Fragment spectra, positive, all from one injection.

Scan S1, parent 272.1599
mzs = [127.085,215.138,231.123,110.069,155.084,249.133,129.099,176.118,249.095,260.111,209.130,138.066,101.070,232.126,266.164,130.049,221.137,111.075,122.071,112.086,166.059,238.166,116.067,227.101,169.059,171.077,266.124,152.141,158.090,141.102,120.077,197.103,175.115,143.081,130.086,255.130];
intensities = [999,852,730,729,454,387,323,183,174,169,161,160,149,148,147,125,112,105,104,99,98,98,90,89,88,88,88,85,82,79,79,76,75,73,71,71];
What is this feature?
Ion C12H22N3O4+, likely [M+H]+ of C12H21N3O4; structure open. RT = 2.0 min

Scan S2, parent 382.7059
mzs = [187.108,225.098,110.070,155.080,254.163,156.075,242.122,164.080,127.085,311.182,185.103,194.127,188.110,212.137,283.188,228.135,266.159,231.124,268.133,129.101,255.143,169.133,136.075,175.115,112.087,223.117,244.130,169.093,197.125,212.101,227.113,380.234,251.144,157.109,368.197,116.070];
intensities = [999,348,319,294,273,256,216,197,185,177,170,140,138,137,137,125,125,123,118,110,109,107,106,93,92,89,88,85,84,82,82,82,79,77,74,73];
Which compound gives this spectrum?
By mass alone: 169.133 C9H17N2O+, 116.070 C5H10NO2+. RT = 2.1 min

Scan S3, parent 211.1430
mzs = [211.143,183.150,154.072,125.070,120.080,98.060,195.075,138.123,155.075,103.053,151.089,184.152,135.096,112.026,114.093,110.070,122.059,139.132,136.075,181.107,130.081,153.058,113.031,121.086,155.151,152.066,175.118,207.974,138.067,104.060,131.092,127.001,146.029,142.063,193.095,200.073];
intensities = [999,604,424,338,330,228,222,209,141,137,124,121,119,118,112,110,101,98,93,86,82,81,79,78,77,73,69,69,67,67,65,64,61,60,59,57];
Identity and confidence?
[M+H]+ of C11H18N2O2; a weak lead is Cyclo(proline-leucine), CC(C)CC1NC(=O)C2CCCN2C1=O or something close to it. RT = 2.1 min

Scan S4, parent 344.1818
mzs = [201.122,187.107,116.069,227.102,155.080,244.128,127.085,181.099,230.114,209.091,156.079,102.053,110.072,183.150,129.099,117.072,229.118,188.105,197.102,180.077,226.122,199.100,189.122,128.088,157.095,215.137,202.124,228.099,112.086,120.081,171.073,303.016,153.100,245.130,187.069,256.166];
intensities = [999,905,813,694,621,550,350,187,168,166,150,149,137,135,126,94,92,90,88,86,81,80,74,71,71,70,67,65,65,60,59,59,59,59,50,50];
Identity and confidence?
Best ion formula, uncertain: C15H26N3O6+. RT = 2.2 min.
Peak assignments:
  m/z 244.128 C10H18N3O4+
  m/z 230.114 C9H16N3O4+
  m/z 229.118 C10H17N2O4+
  m/z 227.102 C10H15N2O4+
  m/z 209.091 C10H13N2O3+
  m/z 201.122 C9H17N2O3+
  m/z 197.102 C7H17O6+
  m/z 189.122 C8H17N2O3+
  m/z 187.107 C8H15N2O3+
  m/z 180.077 C8H10N3O2+
  m/z 155.080 C7H11N2O2+
  m/z 120.081 C8H10N+
  m/z 116.069 C5H10NO2+
  m/z 112.086 C5H10N3+
  m/z 110.072 C5H8N3+

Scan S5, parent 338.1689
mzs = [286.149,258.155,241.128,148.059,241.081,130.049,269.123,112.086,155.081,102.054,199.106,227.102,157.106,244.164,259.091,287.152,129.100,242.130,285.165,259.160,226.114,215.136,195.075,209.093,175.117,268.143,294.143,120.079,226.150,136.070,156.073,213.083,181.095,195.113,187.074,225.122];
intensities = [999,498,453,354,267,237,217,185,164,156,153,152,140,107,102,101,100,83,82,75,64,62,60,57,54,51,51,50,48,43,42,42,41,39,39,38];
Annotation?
By mass alone: 130.049 C5H8NO3+, 102.054 C4H8NO2+. RT = 2.2 min

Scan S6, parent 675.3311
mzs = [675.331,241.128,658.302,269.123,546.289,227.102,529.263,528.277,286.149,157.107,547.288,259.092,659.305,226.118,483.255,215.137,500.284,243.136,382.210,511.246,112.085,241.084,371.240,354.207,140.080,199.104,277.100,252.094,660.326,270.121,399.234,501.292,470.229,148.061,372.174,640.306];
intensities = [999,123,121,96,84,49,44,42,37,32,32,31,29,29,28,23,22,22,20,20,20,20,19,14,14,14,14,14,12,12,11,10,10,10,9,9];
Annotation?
Ion C27H47N8O12+, likely [M+H]+ of C27H46N8O12; structure open. Likely class: Polypeptides. RT = 2.2 min.
Peak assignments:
  m/z 675.331 C27H47N8O12+ (precursor)
  m/z 658.302 C27H44N7O12+
  m/z 252.094 C6H14N5O6+
  m/z 226.118 C10H16N3O3+
  m/z 157.107 C6H13N4O+
Candidates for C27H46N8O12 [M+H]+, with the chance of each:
  CC(C)CC(NC(=O)C(CCC(=O)O)NC(=O)C(N)CCCN=C(N)N)C(=O)NC(CCC(=O)O)C(=O)NC(CCC(=O)O)C(=O)O, p=0.16
  CCC(C)C(NC(=O)C(CCC(=O)O)NC(=O)C(N)CCCNC(=N)N)C(=O)NC(CCC(=O)O)C(=O)NC(CCC(=O)O)C(=O)O (in silico), p=0.05
  not listed, p=0.79

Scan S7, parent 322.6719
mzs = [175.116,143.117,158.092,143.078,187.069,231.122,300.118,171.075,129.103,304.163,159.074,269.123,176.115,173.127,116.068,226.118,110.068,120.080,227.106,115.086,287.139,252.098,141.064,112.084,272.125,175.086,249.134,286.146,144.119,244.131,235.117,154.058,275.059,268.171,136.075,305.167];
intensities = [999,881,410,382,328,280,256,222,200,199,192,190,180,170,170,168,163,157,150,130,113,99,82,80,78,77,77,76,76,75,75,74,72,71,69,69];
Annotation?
By mass alone: 120.080 C8H10N+, 115.086 C5H11N2O+. Often a marker: 120.080 (phenylalanine immonium); isomers are possible. RT = 2.3 min

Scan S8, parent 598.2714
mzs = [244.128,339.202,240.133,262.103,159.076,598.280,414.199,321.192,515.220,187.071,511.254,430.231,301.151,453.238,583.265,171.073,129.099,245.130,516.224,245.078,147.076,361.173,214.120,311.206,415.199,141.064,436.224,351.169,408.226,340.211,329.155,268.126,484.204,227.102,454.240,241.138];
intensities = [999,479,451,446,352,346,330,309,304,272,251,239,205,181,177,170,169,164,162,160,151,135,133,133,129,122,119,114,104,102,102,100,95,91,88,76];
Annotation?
By mass alone: 159.076 C6H11N2O3+, 147.076 C5H11N2O3+. RT = 2.3 min

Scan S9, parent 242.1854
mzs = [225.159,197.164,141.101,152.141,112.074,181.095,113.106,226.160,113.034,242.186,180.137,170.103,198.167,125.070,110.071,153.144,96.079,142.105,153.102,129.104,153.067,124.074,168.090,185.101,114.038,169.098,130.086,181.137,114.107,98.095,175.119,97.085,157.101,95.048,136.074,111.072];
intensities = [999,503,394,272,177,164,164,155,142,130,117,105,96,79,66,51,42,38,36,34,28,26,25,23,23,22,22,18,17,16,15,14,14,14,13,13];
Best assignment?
Ion C12H24N3O2+, likely [M+H]+ of C12H23N3O2; structure open. RT = 2.4 min.
Peak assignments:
  m/z 242.186 C12H24N3O2+ (precursor)
  m/z 225.159 C12H21N2O2+
  m/z 197.164 C11H21N2O+
  m/z 180.137 C11H18NO+
  m/z 141.101 C7H13N2O+
  m/z 125.070 C6H9N2O+
  m/z 113.034 C4H5N2O2+
  m/z 112.074 C6H10NO+
  m/z 110.071 C5H8N3+
Candidates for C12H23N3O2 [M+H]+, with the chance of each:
  3-(4-aminobutyl)-6-(2-methylpropyl)piperazine-2,5-dione, CC(C)CC1NC(=O)C(CCCCN)NC1=O, p=0.25
  3-(4-aminobutyl)-6-[(2S)-butan-2-yl]piperazine-2,5-dione, CCC(C)C1NC(=O)C(CCCCN)NC1=O (in silico), p=0.06
  not listed, p=0.69

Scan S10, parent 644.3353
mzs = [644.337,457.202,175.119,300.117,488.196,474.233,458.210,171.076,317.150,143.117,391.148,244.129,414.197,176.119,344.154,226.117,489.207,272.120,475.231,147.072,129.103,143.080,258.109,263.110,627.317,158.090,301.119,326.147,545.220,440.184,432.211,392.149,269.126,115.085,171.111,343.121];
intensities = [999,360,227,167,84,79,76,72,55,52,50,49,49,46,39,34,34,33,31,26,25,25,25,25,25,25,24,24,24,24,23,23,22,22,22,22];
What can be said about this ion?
Ion C26H46N9O10+, likely [M+H]+ of C26H45N9O10; structure open. RT = 2.4 min.
Peak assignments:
  m/z 644.337 C26H46N9O10+ (precursor)
  m/z 489.207 C17H29N8O9+
  m/z 488.196 C19H30N5O10+
  m/z 457.202 C18H29N6O8+
  m/z 440.184 C12H26N9O9+
  m/z 432.211 C22H30N3O6+
  m/z 414.197 C17H28N5O7+
  m/z 391.148 C19H23N2O7+
  m/z 263.110 C7H15N6O5+
  m/z 258.109 C11H12N7O+
  m/z 226.117 C10H16N3O3+
  m/z 176.119 C12H16O+•
  m/z 175.119 C6H15N4O2+
  m/z 171.076 C7H11N2O3+
  m/z 143.117 C7H15N2O+
  m/z 129.103 C6H13N2O+

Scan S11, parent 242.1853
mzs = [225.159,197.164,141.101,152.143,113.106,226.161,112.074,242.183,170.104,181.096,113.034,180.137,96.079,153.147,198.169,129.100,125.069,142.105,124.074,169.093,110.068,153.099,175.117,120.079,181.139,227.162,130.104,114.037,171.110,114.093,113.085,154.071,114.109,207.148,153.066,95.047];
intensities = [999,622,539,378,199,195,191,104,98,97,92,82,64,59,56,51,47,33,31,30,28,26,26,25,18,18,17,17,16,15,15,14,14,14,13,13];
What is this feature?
Ion C12H24N3O2+, likely [M+H]+ of C12H23N3O2; structure open. RT = 2.4 min.
Peak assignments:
  m/z 242.183 C12H24N3O2+ (precursor)
  m/z 225.159 C12H21N2O2+
  m/z 197.164 C11H21N2O+
  m/z 180.137 C11H18NO+
  m/z 152.143 C10H18N+
  m/z 141.101 C7H13N2O+
  m/z 113.034 C4H5N2O2+
Candidates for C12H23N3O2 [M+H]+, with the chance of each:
  3-(4-aminobutyl)-6-(2-methylpropyl)piperazine-2,5-dione, CC(C)CC1NC(=O)C(CCCCN)NC1=O, p=0.25
  3-(4-aminobutyl)-6-[(2S)-butan-2-yl]piperazine-2,5-dione, CCC(C)C1NC(=O)C(CCCCN)NC1=O (in silico), p=0.06
  not listed, p=0.69

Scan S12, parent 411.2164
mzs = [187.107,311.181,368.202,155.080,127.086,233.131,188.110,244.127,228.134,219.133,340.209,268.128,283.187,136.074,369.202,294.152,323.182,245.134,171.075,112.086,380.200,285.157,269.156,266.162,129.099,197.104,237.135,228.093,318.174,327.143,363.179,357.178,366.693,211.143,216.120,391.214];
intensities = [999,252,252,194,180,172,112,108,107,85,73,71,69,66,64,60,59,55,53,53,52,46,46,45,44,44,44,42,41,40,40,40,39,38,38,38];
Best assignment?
By mass alone: 171.075 C7H11N2O3+, 112.086 C5H10N3+. RT = 2.4 min

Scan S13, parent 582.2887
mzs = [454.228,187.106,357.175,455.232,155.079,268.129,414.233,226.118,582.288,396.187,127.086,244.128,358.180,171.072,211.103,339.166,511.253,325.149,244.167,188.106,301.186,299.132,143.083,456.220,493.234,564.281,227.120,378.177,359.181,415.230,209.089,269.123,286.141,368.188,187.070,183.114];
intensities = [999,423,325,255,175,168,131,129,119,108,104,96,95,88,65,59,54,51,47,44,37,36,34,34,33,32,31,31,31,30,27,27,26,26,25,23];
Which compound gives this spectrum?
Ion C25H40N7O9+, likely [M+H]+ of C25H39N7O9; structure open. RT = 2.5 min.
Peak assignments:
  m/z 582.288 C25H40N7O9+ (precursor)
  m/z 454.228 C20H32N5O7+
  m/z 414.233 C18H32N5O6+
  m/z 396.187 C17H26N5O6+
  m/z 357.175 C15H25N4O6+
  m/z 244.128 C10H18N3O4+
  m/z 226.118 C10H16N3O3+
  m/z 211.103 C5H15N4O5+
  m/z 155.079 C5H9N5O+•
  m/z 127.086 C6H11N2O+
Candidates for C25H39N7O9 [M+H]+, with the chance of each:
  CC(N)C(=O)NCC(=O)N1CCCC1C(=O)N1CC(O)CC1C(=O)NCC(=O)N1CCCC1C(=O)NC(C)C(=O)O (in silico), p=0.16
  not listed, p=0.84

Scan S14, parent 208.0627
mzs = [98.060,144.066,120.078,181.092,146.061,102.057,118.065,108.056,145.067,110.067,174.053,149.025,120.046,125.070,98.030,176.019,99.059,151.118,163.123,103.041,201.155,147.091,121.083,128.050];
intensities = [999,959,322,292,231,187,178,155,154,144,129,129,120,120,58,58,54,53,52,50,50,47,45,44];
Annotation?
Best ion formula, uncertain: C7H14NO4S+. A better scan would help confirm this. RT = 2.6 min

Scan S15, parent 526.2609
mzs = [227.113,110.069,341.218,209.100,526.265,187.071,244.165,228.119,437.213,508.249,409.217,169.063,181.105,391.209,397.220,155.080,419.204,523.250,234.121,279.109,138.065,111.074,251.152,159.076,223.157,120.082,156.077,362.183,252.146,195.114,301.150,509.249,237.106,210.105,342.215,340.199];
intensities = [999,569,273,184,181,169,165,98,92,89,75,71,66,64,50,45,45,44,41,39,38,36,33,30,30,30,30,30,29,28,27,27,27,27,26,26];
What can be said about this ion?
[M+H]+ of C22H35N7O8; a weak lead is CC(C)CC(NC(=O)CNC(=O)C(N)CCC(=O)O)C(=O)NC(Cc1cnc[nH]1)C(=O)NC(C)C(=O)O or something close to it. Likely class: Polypeptides. RT = 2.6 min.
Peak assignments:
  m/z 526.265 C22H36N7O8+ (precursor)
  m/z 508.249 C22H34N7O7+
  m/z 437.213 C19H29N6O6+
  m/z 419.204 C19H27N6O5+
  m/z 409.217 C18H29N6O5+
  m/z 244.165 C11H22N3O3+
  m/z 209.100 C8H17O6+
  m/z 155.080 C7H11N2O2+
Candidates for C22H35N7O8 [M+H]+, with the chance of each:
  CC(C)CC(NC(=O)CNC(=O)C(N)CCC(=O)O)C(=O)NC(Cc1cnc[nH]1)C(=O)NC(C)C(=O)O, p=0.24
  CCC(C)C(NC(=O)CNC(=O)C(N)CCC(=O)O)C(=O)NC(Cc1cnc[nH]1)C(=O)NC(C)C(=O)O (in silico), p=0.03
  not listed, p=0.73

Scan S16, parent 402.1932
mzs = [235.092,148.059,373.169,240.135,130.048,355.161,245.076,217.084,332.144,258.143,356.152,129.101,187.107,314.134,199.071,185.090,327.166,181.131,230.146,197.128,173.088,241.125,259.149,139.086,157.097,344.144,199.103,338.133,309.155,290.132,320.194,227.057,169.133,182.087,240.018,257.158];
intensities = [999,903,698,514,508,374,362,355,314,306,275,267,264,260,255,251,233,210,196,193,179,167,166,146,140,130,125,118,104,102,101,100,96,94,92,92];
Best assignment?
Mass differences fit C2H6O to 356.152. RT = 2.7 min

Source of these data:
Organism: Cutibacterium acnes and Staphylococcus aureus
MS platform: maXis
This injection: strain: KPA171202 and JE2; setting: anaerobic culture; medium: BHI liquid medium; treatment: coculture; material: culture supernatant XAD16 extract; method: C18 reversed phase, ESI positive, maXis Q-TOF
Title: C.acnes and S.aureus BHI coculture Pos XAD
Tags: S. aureus, C. acnes, Coculture, skin microorganism
